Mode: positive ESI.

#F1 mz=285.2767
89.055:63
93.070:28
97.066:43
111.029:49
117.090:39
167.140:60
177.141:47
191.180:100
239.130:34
Ion formula probably C18H37O2+. This scan alone may not settle the call. It comes off at 490 s.

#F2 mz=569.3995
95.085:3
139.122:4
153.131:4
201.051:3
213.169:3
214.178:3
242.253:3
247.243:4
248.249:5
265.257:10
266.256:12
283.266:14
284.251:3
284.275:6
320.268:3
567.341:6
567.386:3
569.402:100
Composition C30H58NaO8+; not identified further. This ion alone may not settle the call. It comes off at 463 s.

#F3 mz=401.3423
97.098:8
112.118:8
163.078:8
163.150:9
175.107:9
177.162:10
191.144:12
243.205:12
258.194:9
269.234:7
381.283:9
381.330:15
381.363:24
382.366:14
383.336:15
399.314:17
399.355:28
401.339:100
Ion formula probably C27H45O2+. This scan alone may not settle the call. It comes off at 490 s.

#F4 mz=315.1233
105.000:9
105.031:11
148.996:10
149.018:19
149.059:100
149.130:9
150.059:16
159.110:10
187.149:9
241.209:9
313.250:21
Tentatively Diethylene glycol dibenzoate, O=C(OCCOCCOC(=O)c1ccccc1)c1ccccc1 (C18H18O5, [M+H]+). Estimated probability 0.57. It comes off at 492 s.
Structure candidates for C18H18O5 [M+H]+, most likely first: Diethylene glycol dibenzoate, O=C(OCCOCCOC(=O)c1ccccc1)c1ccccc1 (57%); other (43%)
Peak assignments: 149.059 C9H9O2+

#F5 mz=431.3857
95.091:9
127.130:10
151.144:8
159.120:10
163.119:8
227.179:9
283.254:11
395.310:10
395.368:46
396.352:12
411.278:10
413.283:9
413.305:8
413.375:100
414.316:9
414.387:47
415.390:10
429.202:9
Ion formula probably C29H51O2+. Estimated probability 0.84. It comes off at 474 s.
Peak assignments: 413.375 C29H49O+ loss of H2O; 395.368 C29H47+ loss of 2 H2O; 227.179 C17H23+

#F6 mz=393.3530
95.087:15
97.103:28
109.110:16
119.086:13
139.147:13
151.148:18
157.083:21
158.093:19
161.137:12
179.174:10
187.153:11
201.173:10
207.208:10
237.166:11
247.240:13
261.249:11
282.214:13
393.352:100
Ion formula probably C29H45+. This scan alone may not settle the call. It comes off at 484 s.

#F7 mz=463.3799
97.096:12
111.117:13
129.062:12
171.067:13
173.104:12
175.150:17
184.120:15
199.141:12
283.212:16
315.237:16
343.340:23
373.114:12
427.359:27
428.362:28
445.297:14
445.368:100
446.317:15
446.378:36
Ion formula probably C29H51O4+. This scan alone may not settle the call. Estimated probability 0.80. It comes off at 471 s.
Peak assignments: 445.368 C29H49O3+ loss of H2O; 427.359 C29H47O2+ loss of 2 H2O; 343.340 C25H43+; 175.150 C13H19+; 171.067 C8H11O4+; 111.117 C8H15+

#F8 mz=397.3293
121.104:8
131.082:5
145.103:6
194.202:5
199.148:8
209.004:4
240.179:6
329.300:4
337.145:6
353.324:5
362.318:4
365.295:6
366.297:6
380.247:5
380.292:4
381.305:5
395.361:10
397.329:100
Ion formula probably C24H45O4+. This scan alone may not settle the call. It comes off at 482 s.

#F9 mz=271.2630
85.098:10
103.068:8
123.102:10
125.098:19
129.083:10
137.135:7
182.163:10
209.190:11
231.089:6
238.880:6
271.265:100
Ion formula probably C17H35O2+. It comes off at 474 s.

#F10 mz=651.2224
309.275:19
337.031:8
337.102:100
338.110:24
Composition C36H36NaO10+; not identified further. This scan alone may not settle the call. Estimated probability 0.91. It comes off at 461 s.

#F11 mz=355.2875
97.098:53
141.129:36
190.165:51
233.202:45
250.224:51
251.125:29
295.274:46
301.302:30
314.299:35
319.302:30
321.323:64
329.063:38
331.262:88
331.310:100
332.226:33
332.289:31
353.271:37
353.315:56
Ion formula probably C21H39O4+. This scan alone may not settle the call. Some main peaks are unassigned, so the spectrum may be mixed. It comes off at 462 s.

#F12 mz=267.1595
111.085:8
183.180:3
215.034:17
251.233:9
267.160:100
Ion formula probably C15H23O4+. This scan alone may not settle the call. It comes off at 470 s.

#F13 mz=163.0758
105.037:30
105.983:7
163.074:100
Composition C10H11O2+; not identified further. This scan alone may not settle the call. It comes off at 486 s.

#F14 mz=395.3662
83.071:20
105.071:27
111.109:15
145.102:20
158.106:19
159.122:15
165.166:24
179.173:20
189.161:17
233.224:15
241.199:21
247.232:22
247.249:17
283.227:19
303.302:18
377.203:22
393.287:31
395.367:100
Ion formula probably C29H47+. This scan alone may not settle the call. Some main peaks are unassigned, so the spectrum may be mixed. It comes off at 474 s.

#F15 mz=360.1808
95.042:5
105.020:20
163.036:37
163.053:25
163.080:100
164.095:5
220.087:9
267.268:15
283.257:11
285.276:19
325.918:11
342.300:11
Composition C20H26NO5+; not identified further. This scan alone may not settle the call. Some main peaks are unassigned, so the spectrum may be mixed. It comes off at 467 s.

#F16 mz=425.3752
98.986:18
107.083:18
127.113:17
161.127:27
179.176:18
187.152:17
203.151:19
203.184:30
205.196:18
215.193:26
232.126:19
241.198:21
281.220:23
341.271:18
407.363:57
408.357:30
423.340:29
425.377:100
Ion formula probably C30H49O+. Some main peaks are unassigned, so the spectrum may be mixed. It comes off at 477 s.

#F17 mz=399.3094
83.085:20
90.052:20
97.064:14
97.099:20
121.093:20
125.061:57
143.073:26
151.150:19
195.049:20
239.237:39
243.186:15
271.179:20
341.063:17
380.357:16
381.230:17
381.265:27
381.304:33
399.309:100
Ion formula probably C23H43O5+. It comes off at 462 s.

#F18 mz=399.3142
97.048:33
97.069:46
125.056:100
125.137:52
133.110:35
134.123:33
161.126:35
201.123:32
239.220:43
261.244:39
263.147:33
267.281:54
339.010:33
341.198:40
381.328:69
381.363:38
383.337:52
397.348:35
Ion formula probably C23H43O5+. This scan alone may not settle the call. Some main peaks are unassigned, so the spectrum may be mixed. It comes off at 464 s.

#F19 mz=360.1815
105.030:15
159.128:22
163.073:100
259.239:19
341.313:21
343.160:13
Composition C20H26NO5+; not identified further. This scan alone may not settle the call. Some main peaks are unassigned, so the spectrum may be mixed. It comes off at 492 s.

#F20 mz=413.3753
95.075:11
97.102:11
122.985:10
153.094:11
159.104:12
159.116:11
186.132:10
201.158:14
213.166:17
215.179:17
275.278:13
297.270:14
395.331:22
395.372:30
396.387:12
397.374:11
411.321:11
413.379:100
Composition C29H49O+; not identified further. This scan alone may not settle the call. It comes off at 473 s.

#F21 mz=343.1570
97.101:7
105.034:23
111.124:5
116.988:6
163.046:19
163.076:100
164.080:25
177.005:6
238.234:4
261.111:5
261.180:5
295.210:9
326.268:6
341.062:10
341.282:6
[M+H]+ of C20H22O5, probably Di(propylene glycol) dibenzoate, CC(COCC(C)OC(=O)c1ccccc1)OC(=O)c1ccccc1. This scan alone may not settle the call. Estimated probability 0.75. It comes off at 480 s.
Structure candidates for C20H22O5 [M+H]+, most likely first: Di(propylene glycol) dibenzoate, CC(COCC(C)OC(=O)c1ccccc1)OC(=O)c1ccccc1 (75%); 2-(2-benzoyloxypropoxy)propyl benzoate, CC(COC(=O)c1ccccc1)OCC(C)OC(=O)c1ccccc1 (3%); other (22%)
Peak assignments: 261.111 C15H17O4+ loss of C5H6O; 163.076 C10H11O2+ from *CC(C)OC(=O)c1ccccc1; 105.034 C7H5O+ benzoyl; 97.101 C7H13+

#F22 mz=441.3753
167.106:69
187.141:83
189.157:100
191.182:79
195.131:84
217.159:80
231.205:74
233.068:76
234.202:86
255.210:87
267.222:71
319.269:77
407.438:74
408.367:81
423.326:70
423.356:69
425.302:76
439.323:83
Ion formula probably C30H49O2+. This scan alone may not settle the call. Some main peaks are unassigned, so the spectrum may be mixed. It comes off at 491 s.

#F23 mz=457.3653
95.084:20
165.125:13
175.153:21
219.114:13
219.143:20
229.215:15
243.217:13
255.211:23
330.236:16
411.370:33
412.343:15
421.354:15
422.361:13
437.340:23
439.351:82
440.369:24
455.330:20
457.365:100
Ion formula probably C30H49O3+. It comes off at 487 s.

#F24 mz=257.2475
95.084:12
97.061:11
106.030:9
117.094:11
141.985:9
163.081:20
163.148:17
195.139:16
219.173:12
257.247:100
Ion formula probably C16H33O2+. It comes off at 461 s.

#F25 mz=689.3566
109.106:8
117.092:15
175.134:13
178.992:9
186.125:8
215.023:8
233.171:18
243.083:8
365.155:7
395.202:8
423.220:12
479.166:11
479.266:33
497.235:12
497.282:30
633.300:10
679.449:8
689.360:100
Precursor loses C4H8 to 633.300. Low-mass fragments fit 117.092 C6H13O2+. It comes off at 486 s.

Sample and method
Species: Homo sapiens
Mass spectrometer: maXis
Sample: method: reverse phase C18, positive ESI, maXis II; treatment: decomposition of donor body outdoors; clinical group: deceased; material: skin swab; extract: 80% methanol
Project: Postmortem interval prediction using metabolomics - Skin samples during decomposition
